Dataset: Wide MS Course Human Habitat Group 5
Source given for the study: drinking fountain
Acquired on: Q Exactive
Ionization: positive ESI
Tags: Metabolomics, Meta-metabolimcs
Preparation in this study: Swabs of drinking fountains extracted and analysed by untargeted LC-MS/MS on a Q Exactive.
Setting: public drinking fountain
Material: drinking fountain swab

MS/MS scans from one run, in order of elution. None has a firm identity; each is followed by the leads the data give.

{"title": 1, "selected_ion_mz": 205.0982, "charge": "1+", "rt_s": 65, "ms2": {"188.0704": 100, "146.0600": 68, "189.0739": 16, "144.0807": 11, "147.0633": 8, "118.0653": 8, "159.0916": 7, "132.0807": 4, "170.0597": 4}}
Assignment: Likely Tryptophan, NC(Cc1c[nH]c2ccccc12)C(=O)O (C11H12N2O2, [M+H]+). Likely class: Indoles and derivatives.
Peak formulas, by exact mass: m/z 118.0653 C8H8N+ (piece *c1c[nH]c2ccccc12) | m/z 144.0807 C10H10N+ (CH3NO2 lost) | m/z 146.0600 C9H8NO+ (C2H5NO lost) | m/z 159.0916 C10H11N2+ tryptophan immonium | m/z 188.0704 C11H10NO2+ (NH3 lost)
Ranked candidates for C11H12N2O2 [M+H]+: Tryptophan, NC(Cc1c[nH]c2ccccc12)C(=O)O: 0.84 | other: 0.16

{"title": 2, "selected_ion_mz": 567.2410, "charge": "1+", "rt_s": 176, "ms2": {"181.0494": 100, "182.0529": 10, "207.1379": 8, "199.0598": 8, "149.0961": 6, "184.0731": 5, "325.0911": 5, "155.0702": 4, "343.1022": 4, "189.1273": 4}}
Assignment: Tentative composition C28H39O12+.
Peak formulas, by exact mass: m/z 181.0494 C9H9O4+ | m/z 199.0598 C9H11O5+ | m/z 207.1379 C13H19O2+ | m/z 325.0911 C15H17O8+

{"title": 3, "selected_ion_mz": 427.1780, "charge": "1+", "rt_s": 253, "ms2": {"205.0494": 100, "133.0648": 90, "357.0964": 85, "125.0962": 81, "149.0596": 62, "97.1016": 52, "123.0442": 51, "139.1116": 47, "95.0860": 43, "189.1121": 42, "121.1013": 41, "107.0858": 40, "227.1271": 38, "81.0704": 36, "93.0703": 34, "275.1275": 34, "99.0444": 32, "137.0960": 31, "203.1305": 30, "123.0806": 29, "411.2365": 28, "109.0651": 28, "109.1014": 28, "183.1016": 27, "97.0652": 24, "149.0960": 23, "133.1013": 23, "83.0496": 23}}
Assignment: Small ions: 139.1116 C9H15O+, 137.0960 C9H13O+, 123.0442 C7H7O2+, 109.1014 C8H13+, 109.0651 C7H9O+, 107.0858 C8H11+, 99.0444 C5H7O2+, 97.1016 C7H13+, 97.0652 C6H9O+, 95.0860 C7H11+, 93.0703 C7H9+, 83.0496 C5H7O+, 81.0704 C6H9+.

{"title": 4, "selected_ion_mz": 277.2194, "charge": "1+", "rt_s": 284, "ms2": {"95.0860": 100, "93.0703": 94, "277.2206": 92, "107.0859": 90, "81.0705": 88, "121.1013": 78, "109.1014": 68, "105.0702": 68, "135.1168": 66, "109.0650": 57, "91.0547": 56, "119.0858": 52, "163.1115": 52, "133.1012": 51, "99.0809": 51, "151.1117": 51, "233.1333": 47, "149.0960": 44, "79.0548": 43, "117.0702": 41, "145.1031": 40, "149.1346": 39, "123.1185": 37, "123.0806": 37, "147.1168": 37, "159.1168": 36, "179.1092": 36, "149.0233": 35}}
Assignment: Candidate ion formulas, none certain: C15H33O2S+ 0.16.

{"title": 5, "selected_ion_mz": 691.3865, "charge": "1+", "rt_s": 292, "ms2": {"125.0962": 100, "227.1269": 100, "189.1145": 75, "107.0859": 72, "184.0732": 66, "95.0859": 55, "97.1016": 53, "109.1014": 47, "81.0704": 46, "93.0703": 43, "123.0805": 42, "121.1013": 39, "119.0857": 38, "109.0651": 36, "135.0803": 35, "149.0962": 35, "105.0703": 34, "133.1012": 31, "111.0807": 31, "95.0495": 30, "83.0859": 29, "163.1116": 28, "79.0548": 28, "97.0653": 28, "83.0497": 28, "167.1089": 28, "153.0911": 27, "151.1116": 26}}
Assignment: Small ions: 163.1116 C11H15O+, 151.1116 C10H15O+, 119.0857 C9H11+, 111.0807 C7H11O+, 109.1014 C8H13+, 109.0651 C7H9O+, 107.0859 C8H11+, 105.0703 C8H9+, 97.1016 C7H13+, 97.0653 C6H9O+, 95.0859 C7H11+, 95.0495 C6H7O+, 93.0703 C7H9+, 83.0859 C6H11+, 83.0497 C5H7O+, 81.0704 C6H9+, 79.0548 C6H7+.

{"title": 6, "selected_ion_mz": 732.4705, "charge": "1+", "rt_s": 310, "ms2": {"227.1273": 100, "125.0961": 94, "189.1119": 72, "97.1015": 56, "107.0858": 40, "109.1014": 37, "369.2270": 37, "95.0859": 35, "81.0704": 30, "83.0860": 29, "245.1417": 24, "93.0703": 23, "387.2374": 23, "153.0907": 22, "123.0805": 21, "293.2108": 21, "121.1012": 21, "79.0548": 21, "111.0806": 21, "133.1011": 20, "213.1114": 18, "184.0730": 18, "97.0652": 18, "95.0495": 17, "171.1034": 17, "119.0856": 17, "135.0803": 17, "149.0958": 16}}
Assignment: Candidate ion formulas, none certain: C41H66NO10+ 0.13. Small ions: 119.0856 C9H11+, 111.0806 C7H11O+, 109.1014 C8H13+, 107.0858 C8H11+, 97.1015 C7H13+, 97.0652 C6H9O+, 95.0859 C7H11+, 95.0495 C6H7O+, 93.0703 C7H9+, 83.0860 C6H11+, 81.0704 C6H9+, 79.0548 C6H7+.

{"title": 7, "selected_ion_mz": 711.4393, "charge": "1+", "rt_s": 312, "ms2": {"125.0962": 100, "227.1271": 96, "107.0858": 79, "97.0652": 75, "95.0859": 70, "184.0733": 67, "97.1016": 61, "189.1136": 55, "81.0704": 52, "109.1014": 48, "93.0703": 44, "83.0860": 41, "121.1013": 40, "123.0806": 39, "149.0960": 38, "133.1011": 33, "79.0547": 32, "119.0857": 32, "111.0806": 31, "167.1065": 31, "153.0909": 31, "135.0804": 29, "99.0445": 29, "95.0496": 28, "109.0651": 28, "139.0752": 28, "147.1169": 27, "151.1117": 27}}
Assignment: Candidate ion formulas, none certain: C49H59O4+ 0.35. Small ions: 151.1117 C10H15O+, 147.1169 C11H15+, 119.0857 C9H11+, 111.0806 C7H11O+, 109.1014 C8H13+, 109.0651 C7H9O+, 107.0858 C8H11+, 99.0445 C5H7O2+, 97.1016 C7H13+, 97.0652 C6H9O+, 95.0859 C7H11+, 95.0496 C6H7O+, 93.0703 C7H9+, 83.0860 C6H11+, 81.0704 C6H9+, 79.0547 C6H7+.

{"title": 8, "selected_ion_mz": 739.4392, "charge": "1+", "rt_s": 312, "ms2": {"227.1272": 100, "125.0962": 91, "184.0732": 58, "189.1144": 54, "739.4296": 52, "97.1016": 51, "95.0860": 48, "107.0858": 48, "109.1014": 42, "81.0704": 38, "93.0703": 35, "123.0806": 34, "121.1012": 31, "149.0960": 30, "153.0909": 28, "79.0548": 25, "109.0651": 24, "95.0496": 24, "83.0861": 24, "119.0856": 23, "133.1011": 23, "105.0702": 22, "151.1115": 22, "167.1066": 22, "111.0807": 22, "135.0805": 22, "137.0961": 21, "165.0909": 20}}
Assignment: Candidate ion formulas, none certain: C43H63O10+ 0.37. Small ions: 151.1115 C10H15O+, 137.0961 C9H13O+, 119.0856 C9H11+, 111.0807 C7H11O+, 109.1014 C8H13+, 109.0651 C7H9O+, 107.0858 C8H11+, 105.0702 C8H9+, 97.1016 C7H13+, 95.0860 C7H11+, 95.0496 C6H7O+, 93.0703 C7H9+, 83.0861 C6H11+, 81.0704 C6H9+, 79.0548 C6H7+.

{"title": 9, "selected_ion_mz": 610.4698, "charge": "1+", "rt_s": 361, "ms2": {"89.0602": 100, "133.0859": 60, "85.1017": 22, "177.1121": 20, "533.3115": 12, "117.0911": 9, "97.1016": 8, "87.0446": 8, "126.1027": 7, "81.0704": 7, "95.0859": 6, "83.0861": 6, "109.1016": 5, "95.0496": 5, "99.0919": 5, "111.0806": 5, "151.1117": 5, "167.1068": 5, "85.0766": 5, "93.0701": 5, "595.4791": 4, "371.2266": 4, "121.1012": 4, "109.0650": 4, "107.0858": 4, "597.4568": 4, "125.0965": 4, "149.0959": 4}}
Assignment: Small ions: 151.1117 C10H15O+, 126.1027 C6H12N3+, 117.0911 C6H13O2+, 111.0806 C7H11O+, 109.1016 C8H13+, 99.0919 C5H11N2+, 97.1016 C7H13+, 95.0859 C7H11+, 95.0496 C6H7O+, 89.0602 C4H9O2+, 87.0446 C4H7O2+, 85.1017 C6H13+, 83.0861 C6H11+, 81.0704 C6H9+.

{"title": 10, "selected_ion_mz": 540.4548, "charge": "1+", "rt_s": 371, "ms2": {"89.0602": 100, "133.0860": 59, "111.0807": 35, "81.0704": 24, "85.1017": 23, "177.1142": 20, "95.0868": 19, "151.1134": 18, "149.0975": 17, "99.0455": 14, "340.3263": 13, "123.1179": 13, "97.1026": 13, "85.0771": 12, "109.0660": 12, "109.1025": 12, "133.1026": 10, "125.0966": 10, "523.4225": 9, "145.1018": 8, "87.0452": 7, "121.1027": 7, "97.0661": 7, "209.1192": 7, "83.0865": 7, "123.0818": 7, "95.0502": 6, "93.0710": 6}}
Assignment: Small ions: 145.1018 C11H13+, 111.0807 C7H11O+, 89.0602 C4H9O2+, 85.1017 C6H13+, 81.0704 C6H9+.

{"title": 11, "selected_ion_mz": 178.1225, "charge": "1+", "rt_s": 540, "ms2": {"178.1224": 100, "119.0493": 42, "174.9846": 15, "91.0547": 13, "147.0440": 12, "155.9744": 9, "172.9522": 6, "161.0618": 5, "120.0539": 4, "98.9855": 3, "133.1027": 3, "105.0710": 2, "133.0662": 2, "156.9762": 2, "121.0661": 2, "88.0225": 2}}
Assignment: Tentative composition C11H16NO+.
Peak formulas, by exact mass: m/z 91.0547 C7H7+ (C4H9NO lost) | m/z 119.0493 C8H7O+ (C3H9N lost) | m/z 178.1224 precursor
